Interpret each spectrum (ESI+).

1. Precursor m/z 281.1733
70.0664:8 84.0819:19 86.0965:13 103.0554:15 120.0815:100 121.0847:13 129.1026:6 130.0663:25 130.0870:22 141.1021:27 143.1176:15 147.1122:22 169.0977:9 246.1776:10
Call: By mass alone: 130.0870 C6H12NO2+, 130.0663 C9H8N+, 120.0815 C8H10N+, 86.0965 C5H12N+, 84.0819 C5H10N+. Possible markers: 130.0663 (indole methylene), 120.0815 (phenylalanine immonium), 84.0819 (lysine or pipecolate immonium). Formula: undetermined. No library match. Elutes at 2.8 min.

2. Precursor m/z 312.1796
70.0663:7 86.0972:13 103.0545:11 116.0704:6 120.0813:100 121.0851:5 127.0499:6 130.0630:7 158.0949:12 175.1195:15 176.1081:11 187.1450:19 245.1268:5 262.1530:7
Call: By mass alone: 120.0813 C8H10N+, 116.0704 C5H10NO2+, 103.0545 C8H7+, 86.0972 C5H12N+. Possible markers: 120.0813 (phenylalanine immonium). Formula candidates: C16H26NO5+ (58% of fragment height). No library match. Elutes at 2.9 min.

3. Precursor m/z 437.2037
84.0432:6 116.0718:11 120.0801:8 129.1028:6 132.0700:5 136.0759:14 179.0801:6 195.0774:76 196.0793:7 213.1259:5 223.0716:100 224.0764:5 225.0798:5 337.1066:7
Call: Assigned ions: 223.0716 C10H11N2O4+, 195.0774 C9H11N2O3+, 136.0759 C8H10NO+. Ion formula probably C20H29N4O7+. Elutes at 2.9 min.

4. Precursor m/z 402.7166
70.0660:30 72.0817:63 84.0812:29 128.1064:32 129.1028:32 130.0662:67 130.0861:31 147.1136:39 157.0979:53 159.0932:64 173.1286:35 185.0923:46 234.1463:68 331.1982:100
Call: By mass alone: 157.0979 C7H13N2O2+, 130.0662 C9H8N+, 84.0812 C5H10N+, 72.0817 C4H10N+, 70.0660 C4H8N+. Possible markers: 130.0662 (indole methylene), 84.0812 (lysine or pipecolate immonium), 70.0660 (proline immonium). Formula: undetermined. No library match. Elutes at 2.9 min.

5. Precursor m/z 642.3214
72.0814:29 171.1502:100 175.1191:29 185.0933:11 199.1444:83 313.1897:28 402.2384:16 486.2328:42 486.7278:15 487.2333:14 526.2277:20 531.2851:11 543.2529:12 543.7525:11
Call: By mass alone: 171.1502 C9H19N2O+, 72.0814 C4H10N+. Formula: undetermined. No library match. Elutes at 2.7 min.

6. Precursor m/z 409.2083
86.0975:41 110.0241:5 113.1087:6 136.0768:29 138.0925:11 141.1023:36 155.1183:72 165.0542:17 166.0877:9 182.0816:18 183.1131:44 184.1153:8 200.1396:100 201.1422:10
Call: Main product ions: 200.1396 C9H18N3O2+, 155.1183 C8H15N2O+. [M+H]+ of C19H28N4O6; a weak lead is Asn-Leu-Tyr, CC(C)CC(NC(=O)C(N)CC(N)=O)C(=O)NC(Cc1ccc(O)cc1)C(=O)O or something close to it. Class: Polypeptides. Elutes at 2.8 min.
Possible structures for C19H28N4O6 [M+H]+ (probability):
- Asn-Leu-Tyr, CC(C)CC(NC(=O)C(N)CC(N)=O)C(=O)NC(Cc1ccc(O)cc1)C(=O)O: 0.42
- Asn-Ile-Tyr, CCC(C)C(NC(=O)C(N)CC(N)=O)C(=O)NC(Cc1ccc(O)cc1)C(=O)O: 0.10
- other: 0.48

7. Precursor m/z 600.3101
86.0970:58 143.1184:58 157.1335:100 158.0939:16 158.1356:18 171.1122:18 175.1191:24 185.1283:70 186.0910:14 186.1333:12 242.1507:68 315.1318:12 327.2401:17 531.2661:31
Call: By mass alone: 86.0970 C5H12N+. Possible markers: 86.0970 (leucine or isoleucine immonium). Formula: undetermined. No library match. Elutes at 2.8 min.

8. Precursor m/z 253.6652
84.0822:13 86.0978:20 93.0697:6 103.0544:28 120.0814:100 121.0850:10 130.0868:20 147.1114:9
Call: Formula: undetermined. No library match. Elutes at 2.9 min.

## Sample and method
Species: Acinonyx jubatus
Instrument: maXis
Preparation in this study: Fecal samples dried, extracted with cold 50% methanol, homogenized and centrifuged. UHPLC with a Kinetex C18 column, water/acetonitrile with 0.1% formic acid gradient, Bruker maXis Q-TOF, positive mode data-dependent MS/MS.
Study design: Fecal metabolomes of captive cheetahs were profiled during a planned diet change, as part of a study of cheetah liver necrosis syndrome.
This injection: material: feces; method: C18 UHPLC, maXis Q-TOF, positive mode; treatment: beef-only diet; extract: 50% methanol
Data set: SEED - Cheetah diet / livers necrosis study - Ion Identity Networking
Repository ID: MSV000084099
